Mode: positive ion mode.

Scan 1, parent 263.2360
67.0545 / 4555 "C5H7+" | 81.0700 / 7787 "C6H9+" | 93.0698 / 3252 "C7H9+" | 95.0855 / 8300 "C7H11+" | 107.0854 / 2785 "C8H11+" | 109.1011 / 5654 "C8H13+" | 119.0855 / 2776 "C9H11+" | 121.1011 / 3762 "C9H13+" | 123.1167 / 2607 "C9H15+" | 133.1010 / 3901 "C10H13+" | 147.1167 / 3264 "C11H15+" | 161.1323 / 2556 "C12H17+" | 245.2262 / 7558 "C18H29+ (loss of H2O)" | 263.2366 / 9999 "C18H31O+ precursor"
Call: Composition C18H31O+; not identified further. Class: Fatty Acyls. Observed at 5.8 min.

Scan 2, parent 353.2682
67.0546 / 5737 "C5H7+" | 81.0700 / 8813 "C6H9+" | 93.0699 / 5771 "C7H9+" | 95.0855 / 7983 "C7H11+" | 107.0856 / 5209 "C8H11+" | 109.1013 / 5024 "C8H13+" | 121.1012 / 5043 "C9H13+" | 131.0854 / 2917 "C10H11+" | 135.1167 / 4316 "C10H15+" | 149.1324 / 3371 "C11H17+" | 163.1481 / 3171 "C12H19+" | 173.1323 / 3376 "C13H17+" | 243.2101 / 3574 "C18H27+" | 261.2213 / 9999 "C18H29O+ (loss of C3H8O3)"
Call: Tentatively the lipid MG 18:3 (C21H36O4, [M+H]+). Observed at 5.9 min.

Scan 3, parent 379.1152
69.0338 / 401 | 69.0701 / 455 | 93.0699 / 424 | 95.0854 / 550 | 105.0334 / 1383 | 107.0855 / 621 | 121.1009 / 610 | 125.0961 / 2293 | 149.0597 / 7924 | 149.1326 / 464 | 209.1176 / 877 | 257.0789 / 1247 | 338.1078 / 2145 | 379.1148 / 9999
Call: Tentative formulas, best first: C15H24O9P+, score 0.82. Top candidate: [M+H]+ of C15H23O9P. Under C15H24O9P+: fragment formulas: 257.0789 C8H18O7P+, 209.1176 C12H17O3+, 149.1326 C11H17+, 149.0597 C9H9O2+, 125.0961 C8H13O+, 121.1009 C9H13+, 107.0855 C8H11+, 105.0334 C7H5O+, 95.0854 C7H11+, 93.0699 C7H9+, 69.0701 C5H9+, 69.0338 C4H5O+. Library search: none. Observed at 5.8 min.

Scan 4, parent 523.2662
57.0703 / 673 "C4H9+" | 145.0048 / 829 "C5H6O3P+" | 152.9946 / 1274 "C3H6O5P+" | 162.9789 / 1295 "C4H4O5P+" | 180.9895 / 5922 "C4H6O6P+" | 216.9897 / 821 "C7H6O6P+" | 219.0054 / 1177 "C7H8O6P+" | 235.0001 / 4902 "C7H8O7P+" | 237.0513 / 866 "C8H14O6P+" | 244.9848 / 1701 "C8H6O7P+" | 262.9949 / 9999 "C8H8O8P+" | 319.0574 / 1399 | 375.1215 / 704 | 393.1312 / 588 "C16H26O9P+"
Call: Tentative composition C24H44O10P+. Observed at 5.8 min.
Candidates for C24H43O10P [M+H]+, with the chance of each: CCCCOC(=O)CC(C(=O)OCCCC)P(=O)(O)C(CC(=O)OCCCC)C(=O)OCCCC (in silico): 0.22; not listed: 0.78

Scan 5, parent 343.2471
55.0547 / 649 "C4H7+" | 57.0703 / 1655 "C4H9+" | 95.0491 / 734 "C6H7O+" | 97.1012 / 961 "C7H13+" | 105.0334 / 9999 "C7H5O+" | 106.0368 / 1935 | 125.0959 / 640 "C8H13O+" | 127.1116 / 781 "C8H15O+" | 149.0596 / 5590 "C9H9O2+" | 150.0630 / 1482 | 239.0003 / 506 | 267.0163 / 730 | 283.0262 / 863 | 343.2483 / 565 "C19H35O5+ precursor"
Call: Tentative composition C19H35O5+. Observed at 5.8 min.

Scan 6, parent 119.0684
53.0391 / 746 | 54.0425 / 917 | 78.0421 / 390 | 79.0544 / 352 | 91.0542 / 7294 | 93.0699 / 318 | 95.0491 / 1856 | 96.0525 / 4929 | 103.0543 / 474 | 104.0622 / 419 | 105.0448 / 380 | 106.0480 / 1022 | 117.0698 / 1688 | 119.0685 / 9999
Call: Tentative composition C8H8N+. The selected precursor is its M+1 isotope peak. Observed at 5.9 min.

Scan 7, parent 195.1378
67.0545 / 3098 "C5H7+" | 79.0543 / 1948 "C6H7+" | 81.0336 / 2062 "C5H5O+" | 81.0700 / 8720 "C6H9+" | 93.0698 / 5512 "C7H9+" | 95.0854 / 4038 "C7H11+" | 107.0854 / 2915 "C8H11+ (loss of C4H8O2)" | 133.1009 / 2147 "C10H13+ (loss of C2H6O2)" | 135.1166 / 6669 "C10H15+ (loss of C2H4O2)" | 137.0232 / 9999 | 149.1324 / 2646 "C11H17+ (loss of CH2O2)" | 159.1167 / 2544 "C12H15+ (loss of 2 H2O)" | 177.1273 / 2776 "C12H17O+ (loss of H2O)" | 195.1380 / 3830 "C12H19O2+ precursor"
Call: Composition C12H19O2+; not identified further. Observed at 5.7 min.

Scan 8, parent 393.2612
69.0703 / 1360 "C5H9+" | 71.0859 / 923 "C5H11+" | 81.0701 / 1214 "C6H9+" | 83.0856 / 862 "C6H11+" | 89.0597 / 1289 | 93.0700 / 1052 "C7H9+" | 95.0853 / 1379 "C7H11+" | 99.0802 / 866 "C6H11O+" | 107.0859 / 996 "C8H11+" | 123.0414 / 1711 "C5H8NaO2+" | 133.1009 / 1263 "C10H13+" | 199.1692 / 1608 "C12H23O2+" | 233.0778 / 999 | 393.2614 / 9999 "C21H38NaO5+ precursor"
Call: Tentative composition C21H38NaO5+. Another ion of the same compound would help confirm this. Observed at 6.0 min.

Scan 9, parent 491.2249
93.0698 / 493 "C7H9+" | 95.0855 / 632 "C7H11+" | 107.0853 / 786 "C8H11+" | 109.1008 / 527 "C8H13+" | 119.0855 / 532 "C9H11+" | 121.1013 / 542 "C9H13+" | 127.1116 / 617 "C8H15O+" | 145.1011 / 619 "C11H13+" | 149.0599 / 529 "C9H9O2+" | 157.0835 / 707 "C6H14NaO3+" | 271.1156 / 2376 "C11H20NaO6+" | 369.1907 / 1413 "C19H29O7+" | 375.1421 / 1296 "C18H24NaO7+" | 491.2250 / 9999 "C24H36NaO9+ precursor"
Call: Tentative composition C24H36NaO9+. Observed at 5.8 min.

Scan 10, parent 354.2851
57.0704 / 407 "C4H9+" | 59.0495 / 1627 "C3H7O+" | 87.0440 / 1102 "C4H7O2+" | 100.1121 / 586 | 101.0961 / 473 "C6H13O+" | 103.0753 / 9999 "C5H11O2+" | 105.0334 / 1598 "C7H5O+" | 149.0597 / 4914 | 154.1229 / 452 "C9H16NO+" | 163.0753 / 497
Call: Tentative composition C17H40NO6+. Observed at 5.7 min.
Candidates for C17H36O6 [M+NH4]+, with the chance of each: CCCCOCCOCCOCOCCOCCOCCCC: 0.34; not listed: 0.66

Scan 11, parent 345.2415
81.0700 / 3005 "C6H9+" | 93.0699 / 2822 "C7H9+" | 95.0856 / 4130 "C7H11+" | 105.0698 / 2043 "C8H9+" | 107.0855 / 2744 "C8H11+" | 109.1011 / 3823 "C8H13+" | 119.0854 / 2147 "C9H11+" | 121.1011 / 3542 "C9H13+" | 133.1009 / 1966 "C10H13+" | 135.1165 / 2029 "C10H15+" | 149.1322 / 2350 "C11H17+" | 159.1165 / 1992 "C12H15+" | 201.1634 / 3589 "C15H21+" | 345.2404 / 9999 "C20H34NaO3+ precursor"
Call: Tentative composition C20H34NaO3+. Observed at 6.0 min.

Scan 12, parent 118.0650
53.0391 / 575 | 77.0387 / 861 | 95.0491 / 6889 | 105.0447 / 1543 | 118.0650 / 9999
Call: Tentative composition C8H8N+. Observed at 5.8 min.

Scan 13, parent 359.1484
105.0334 / 1601 "C7H5O+" | 149.0597 / 9999 "C9H9O2+"
Call: [M+H]+ of C20H22O6; best candidate, uncertain: Triethylene glycol dibenzoate, O=C(OCCOCCOCCOC(=O)c1ccccc1)c1ccccc1. Class: Benzene and substituted derivatives. Observed at 5.9 min.
Candidates for C20H22O6 [M+H]+, with the chance of each: Triethylene glycol dibenzoate, O=C(OCCOCCOCCOC(=O)c1ccccc1)c1ccccc1: 0.59; not listed: 0.41

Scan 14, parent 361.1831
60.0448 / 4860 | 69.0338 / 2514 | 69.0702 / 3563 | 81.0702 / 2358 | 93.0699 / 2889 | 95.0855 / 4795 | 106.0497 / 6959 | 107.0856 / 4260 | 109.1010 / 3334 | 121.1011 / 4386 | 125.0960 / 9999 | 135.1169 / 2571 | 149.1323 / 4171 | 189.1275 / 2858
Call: Fragments with one fitting formula: 149.1323 C11H17+, 135.1169 C10H15+, 125.0960 C8H13O+, 121.1011 C9H13+, 109.1010 C8H13+, 107.0856 C8H11+, 106.0497 C3H8NO3+, 95.0855 C7H11+, 93.0699 C7H9+, 81.0702 C6H9+, 69.0702 C5H9+, 69.0338 C4H5O+, 60.0448 C2H6NO+. No formula scored well. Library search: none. Observed at 5.9 min.

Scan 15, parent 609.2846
107.0492 / 2844 "C7H7O+" | 129.0699 / 963 "C10H9+" | 133.0649 / 2783 "C9H9O+" | 145.0648 / 1070 "C10H9O+" | 147.0805 / 1327 "C10H11O+" | 149.0598 / 1006 "C9H9O2+" | 187.1122 / 1550 "C13H15O+" | 197.0591 / 3444 "C13H9O2+" | 211.0747 / 975 "C14H11O2+" | 213.0542 / 1327 "C13H9O3+" | 223.0744 / 1113 "C15H11O2+" | 237.0918 / 906 "C16H13O2+" | 573.2640 / 9296 "C38H37O5+ (loss of 2 H2O)" | 591.2737 / 9999 "C38H39O6+ (loss of H2O)"
Call: Tentative composition C38H41O7+. Observed at 5.9 min.

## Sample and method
Mass spectrometer: Q Exactive
Run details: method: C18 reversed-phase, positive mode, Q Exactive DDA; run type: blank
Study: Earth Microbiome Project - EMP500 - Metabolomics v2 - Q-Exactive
